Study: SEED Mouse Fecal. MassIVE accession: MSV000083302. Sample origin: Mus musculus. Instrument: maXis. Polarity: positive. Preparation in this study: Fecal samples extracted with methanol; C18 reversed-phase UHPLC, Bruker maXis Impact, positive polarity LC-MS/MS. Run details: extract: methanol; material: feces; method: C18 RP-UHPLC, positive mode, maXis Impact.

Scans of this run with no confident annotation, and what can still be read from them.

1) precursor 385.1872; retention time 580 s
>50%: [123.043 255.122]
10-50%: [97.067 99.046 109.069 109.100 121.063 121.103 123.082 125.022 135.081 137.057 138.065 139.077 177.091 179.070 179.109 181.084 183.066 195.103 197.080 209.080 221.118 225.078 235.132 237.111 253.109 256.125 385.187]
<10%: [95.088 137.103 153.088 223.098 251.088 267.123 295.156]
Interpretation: Likely calcium adduct ion: CaC17H33N2O3S+.

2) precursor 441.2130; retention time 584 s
>50%: [123.043 237.111]
10-50%: [95.086 [C7H11+] 109.103 [C8H13+] 121.063 [C6H10NaO+] 123.082 [C8H11O+] 137.057 [C6H10NaO2+] 137.099 163.077 [C10H11O2+] 164.083 165.055 [C9H9O3+] 177.090 [C9H14NaO2+] 179.068 [C8H12NaO3+] 179.106 181.085 183.063 [C7H12NaO4+] 193.086 195.102 197.079 207.101 209.082 211.096 221.115 [C11H18NaO3+] 223.097 224.097 235.136 [C14H19O3+] 237.149 239.090 251.127 253.106 255.123 267.122 293.172 [C15H26NaO4+] 295.151 [C14H24NaO5+] 439.231 441.215 [precursor]]
Interpretation: C20H34NaO9+; most likely C20H34O9 as [M+Na]+. No structure assigned. A better scan would help confirm this.

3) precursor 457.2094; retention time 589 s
>50%: [123.043 137.059 197.080 209.080 255.124]
10-50%: [97.065 121.064 121.102 [C9H13+] 123.082 [C8H11O+] 139.078 [C8H11O2+] 153.054 165.053 [C7H10NaO3+] 177.091 179.071 179.106 181.084 [C8H14NaO3+] 183.065 193.087 195.102 207.101 221.119 [C13H17O3+] 223.094 [C10H16NaO4+] 237.112 239.091 251.091 251.127 253.108 265.108 [C12H18NaO5+] 267.125 [C14H19O5+] 269.139 283.113 295.154 [C14H24NaO5+] 311.148 [C14H24NaO6+] 329.159 455.227 455.339]
Interpretation: C20H34NaO10+; most likely C20H34O10 as [M+Na]+. No structure assigned. A better scan would help confirm this.

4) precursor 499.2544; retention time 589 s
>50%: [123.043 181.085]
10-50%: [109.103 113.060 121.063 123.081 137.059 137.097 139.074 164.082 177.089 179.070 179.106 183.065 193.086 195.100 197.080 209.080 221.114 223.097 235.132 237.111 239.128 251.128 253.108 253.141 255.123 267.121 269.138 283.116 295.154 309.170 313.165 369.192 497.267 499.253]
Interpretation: Fragments with one fitting formula: 109.103 C8H13+. Formula candidates: C23H40NaO10+ 0.11. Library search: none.

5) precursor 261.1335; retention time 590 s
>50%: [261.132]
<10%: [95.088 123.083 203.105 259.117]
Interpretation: Ion formula probably C12H21O6+.

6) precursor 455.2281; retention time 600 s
>50%: [123.044 137.059 209.081]
10-50%: [121.064 121.102 [C9H13+] 123.082 [C8H11O+] 163.074 [C8H12NaO2+] 165.055 179.107 181.086 183.066 187.038 191.070 193.085 195.100 [C9H16NaO3+] 197.080 207.101 211.094 [C9H16NaO4+] 221.116 223.096 235.132 237.110 [C11H18NaO4+] 249.112 251.090 [C11H16NaO5+] 251.127 253.106 255.122 265.106 [C12H18NaO5+] 267.124 269.137 311.151 325.165 327.146 453.214 453.250 455.226 [precursor]]
Interpretation: C21H36NaO9+; most likely C21H36O9 as [M+Na]+. No structure assigned. A better scan would help confirm this.

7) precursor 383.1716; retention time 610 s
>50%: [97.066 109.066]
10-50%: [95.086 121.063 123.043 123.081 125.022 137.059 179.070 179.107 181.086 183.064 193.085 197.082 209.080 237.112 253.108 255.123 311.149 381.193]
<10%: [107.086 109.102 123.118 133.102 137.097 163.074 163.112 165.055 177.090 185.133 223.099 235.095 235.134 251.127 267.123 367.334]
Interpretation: Neutral losses: C6H10O4 to 237.112. Formula candidates: C19H27O8+ 0.51. The first would be C19H26O8 as [M+H]+. Assuming C19H27O8+: peaks explained: 311.149 C16H23O6+, 267.123 C14H19O5+, 255.123 C13H19O5+, 253.108 C13H17O5+, 251.127 C14H19O4+, 237.112 C13H17O4+, 235.134 C14H19O3+, 235.095 C13H15O4+, 223.099 C12H15O4+, 209.080 C11H13O4+, 197.082 C10H13O4+, 193.085 C11H13O3+, 185.133 C14H17+, 183.064 C9H11O4+, 181.086 C10H13O3+, 179.107 C11H15O2+, 179.070 C10H11O3+, 177.090 C11H13O2+, 165.055 C9H9O3+, 163.112 C11H15O+, 137.097 C9H13O+, 137.059 C8H9O2+, 133.102 C10H13+, 123.118 C9H15+, 123.081 C8H11O+, 123.043 C7H7O2+, 121.063 C8H9O+, 109.102 C8H13+, 109.066 C7H9O+, 107.086 C8H11+, 97.066 C6H9O+, 95.086 C7H11+. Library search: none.

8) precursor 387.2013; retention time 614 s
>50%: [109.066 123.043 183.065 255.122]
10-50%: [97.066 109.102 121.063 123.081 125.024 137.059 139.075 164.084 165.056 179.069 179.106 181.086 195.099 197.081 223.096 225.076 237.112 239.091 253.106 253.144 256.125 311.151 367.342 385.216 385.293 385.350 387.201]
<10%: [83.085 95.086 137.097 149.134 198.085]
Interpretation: Fragments with one fitting formula: 149.134 C11H17+, 83.085 C6H11+. No formula scored well. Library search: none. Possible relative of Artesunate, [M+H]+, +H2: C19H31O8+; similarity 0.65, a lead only.

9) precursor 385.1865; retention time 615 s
>50%: [123.044 183.064 [C7H12NaO4+] 255.123]
10-50%: [111.082 [C7H11O+] 121.063 [C6H10NaO+] 123.081 [C8H11O+] 125.022 137.061 [C8H9O2+] 164.082 165.053 177.090 [C9H14NaO2+] 179.070 179.106 181.086 193.085 195.100 197.081 209.080 221.082 [C10H14NaO4+] 221.114 [C11H18NaO3+] 223.094 [C10H16NaO4+] 225.075 [C9H14NaO5+] 237.110 [C11H18NaO4+] 251.127 253.106 [C11H18NaO5+] 256.126 383.208 385.187 [precursor]]
<10%: [109.065 138.063 139.077 [C8H11O2+] 163.074 [C8H12NaO2+] 163.115 169.051 [C8H9O4+] 253.145 [C14H21O4+] 311.147]
Interpretation: Ion formula probably C17H30NaO8+.

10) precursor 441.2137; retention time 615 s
>50%: [123.043 197.080 255.123]
10-50%: [121.065 123.082 [C8H11O+] 137.058 [C6H10NaO2+] 138.064 139.075 163.074 165.054 165.090 [C8H14NaO2+] 177.090 179.071 179.108 [C11H15O2+] 181.084 [C8H14NaO3+] 183.063 [C7H12NaO4+] 193.085 195.100 [C9H16NaO3+] 205.084 [C10H14NaO3+] 207.099 [C10H16NaO3+] 209.081 211.098 [C11H15O4+] 221.118 223.096 235.130 [C12H20NaO3+] 237.112 251.097 251.125 [C12H20NaO4+] 253.106 267.123 293.138 [C14H22NaO5+] 295.154 [C14H24NaO5+] 311.146 [C14H24NaO6+] 351.179 439.195 439.232]
Interpretation: Ion formula probably C20H34NaO9+. A better scan would help confirm this.

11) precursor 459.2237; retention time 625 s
>50%: [123.043 [C5H8NaO2+] 137.058 [C6H10NaO2+] 181.085 183.065 197.080 255.122]
10-50%: [97.065 [C6H9O+] 121.064 123.082 [C8H11O+] 138.067 139.074 155.069 165.055 [C9H9O3+] 179.071 [C10H11O3+] 193.086 195.101 207.101 209.080 211.096 221.113 223.098 235.131 [C12H20NaO3+] 237.114 [C13H17O4+] 239.088 251.131 [C14H19O4+] 253.109 [C11H18NaO5+] 253.141 [C12H22NaO4+] 256.126 269.137 271.116 295.151 [C14H24NaO5+] 297.136 329.159 457.244 457.308 457.349]
Interpretation: Ion formula probably C20H36NaO10+. Another ion of the same compound would help confirm this.

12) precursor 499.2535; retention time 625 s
>50%: [123.043 181.086 195.101 237.112]
10-50%: [121.062 [C6H10NaO+] 123.083 137.058 [C6H10NaO2+] 138.064 163.075 165.053 179.069 179.106 183.065 193.084 [C9H14NaO3+] 197.081 207.100 [C10H16NaO3+] 209.079 [C9H14NaO4+] 211.095 [C9H16NaO4+] 221.116 223.096 235.133 238.115 249.146 [C13H22NaO3+] 251.087 251.128 253.105 253.143 255.121 267.124 293.175 295.155 309.170 325.165 351.180 [C17H28NaO6+] 497.241 499.261]
Interpretation: Ion formula probably C23H40NaO10+. A better scan would help confirm this.

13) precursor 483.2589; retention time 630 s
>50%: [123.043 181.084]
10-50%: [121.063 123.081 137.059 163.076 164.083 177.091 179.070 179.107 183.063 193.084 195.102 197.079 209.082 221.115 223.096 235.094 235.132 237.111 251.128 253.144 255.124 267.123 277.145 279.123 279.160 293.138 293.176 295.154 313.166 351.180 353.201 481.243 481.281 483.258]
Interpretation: Formula candidates: C23H40NaO9+ 0.10. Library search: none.

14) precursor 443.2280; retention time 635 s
>50%: [123.043 137.058 [C6H10NaO2+] 181.085 237.112]
10-50%: [121.064 138.065 139.076 [C8H11O2+] 165.054 177.089 [C9H14NaO2+] 179.070 179.107 [C11H15O2+] 183.064 193.084 [C9H14NaO3+] 195.102 197.081 209.080 211.099 [C11H15O4+] 221.118 223.096 225.077 [C11H13O5+] 235.132 237.148 239.092 239.128 251.126 [C12H20NaO4+] 253.104 [C11H18NaO5+] 253.145 [C14H21O4+] 255.125 [C13H19O5+] 269.139 283.114 [C12H20NaO6+] 295.152 [C14H24NaO5+] 311.148 [C14H24NaO6+] 313.166 441.208 441.245 443.230 [precursor]]
Interpretation: Ion formula probably C20H36NaO9+. Another ion of the same compound would help confirm this.

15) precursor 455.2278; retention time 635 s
>50%: [123.042 [C5H8NaO2+] 181.085 197.080 209.080]
10-50%: [109.103 [C8H13+] 121.063 [C6H10NaO+] 125.023 137.060 164.080 165.053 [C7H10NaO3+] 179.070 193.085 195.100 [C9H16NaO3+] 205.083 [C10H14NaO3+] 207.100 211.096 221.117 223.096 225.075 235.133 237.113 239.092 251.128 253.105 [C11H18NaO5+] 253.143 255.121 265.108 [C12H18NaO5+] 267.122 269.136 [C12H22NaO5+] 295.151 [C14H24NaO5+] 307.153 [C15H24NaO5+] 323.149 [C15H24NaO6+] 325.169 [C17H25O6+] 453.215 453.260 455.230 [precursor]]
Interpretation: C21H36NaO9+; most likely C21H36O9 as [M+Na]+. No structure assigned. A better scan would help confirm this.

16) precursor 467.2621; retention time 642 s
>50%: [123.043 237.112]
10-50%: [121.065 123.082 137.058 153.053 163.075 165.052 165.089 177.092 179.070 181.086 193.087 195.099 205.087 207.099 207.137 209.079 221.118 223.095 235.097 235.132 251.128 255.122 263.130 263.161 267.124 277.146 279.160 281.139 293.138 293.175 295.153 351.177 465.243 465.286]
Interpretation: No formula scored well. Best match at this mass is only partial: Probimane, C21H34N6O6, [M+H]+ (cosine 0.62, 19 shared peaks).
